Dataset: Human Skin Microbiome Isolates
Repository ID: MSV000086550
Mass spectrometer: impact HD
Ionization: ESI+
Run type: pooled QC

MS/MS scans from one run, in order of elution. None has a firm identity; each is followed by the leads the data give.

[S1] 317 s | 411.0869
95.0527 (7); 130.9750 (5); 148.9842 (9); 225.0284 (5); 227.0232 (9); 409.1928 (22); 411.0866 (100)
Reads as inorganic or metal-containing ion. This scan alone may not settle the call. (p = 0.78)

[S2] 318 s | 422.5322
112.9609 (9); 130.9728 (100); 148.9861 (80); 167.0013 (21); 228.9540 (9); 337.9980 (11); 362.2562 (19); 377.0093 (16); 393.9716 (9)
Reads as inorganic or metal-containing ion. (p = 0.80)

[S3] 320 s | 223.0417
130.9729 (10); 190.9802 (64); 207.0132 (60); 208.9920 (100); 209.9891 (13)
Reads as iron adduct ion (FeC7H18NOCl+). (p = 0.59)

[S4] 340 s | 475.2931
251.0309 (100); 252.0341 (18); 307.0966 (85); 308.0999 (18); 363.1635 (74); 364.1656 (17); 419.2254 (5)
Ion formula probably C26H35N8O+. Another ion of the same compound would help confirm this. Some main peaks are unassigned, so the spectrum may be mixed.

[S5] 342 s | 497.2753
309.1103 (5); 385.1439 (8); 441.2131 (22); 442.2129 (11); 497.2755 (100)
Ion formula probably C26H34N8NaO+. This scan alone may not settle the call. (p = 0.78).
Assigned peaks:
309.1103 C18H14N4Na+
441.2131 C22H26N8NaO+ (loss of C4H8)
497.2755 C26H34N8NaO+ precursor

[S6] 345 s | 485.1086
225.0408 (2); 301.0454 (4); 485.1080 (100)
Reads as siloxane background ion. (p = 0.95)

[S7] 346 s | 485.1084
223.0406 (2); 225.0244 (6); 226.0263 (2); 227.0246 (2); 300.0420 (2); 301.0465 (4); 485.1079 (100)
Reads as siloxane background ion. This scan alone may not settle the call. (p = 0.93)

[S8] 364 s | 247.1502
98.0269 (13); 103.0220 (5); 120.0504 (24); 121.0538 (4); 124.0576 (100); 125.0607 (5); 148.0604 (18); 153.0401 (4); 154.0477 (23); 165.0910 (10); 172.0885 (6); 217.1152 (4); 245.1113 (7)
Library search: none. Formula: undetermined.
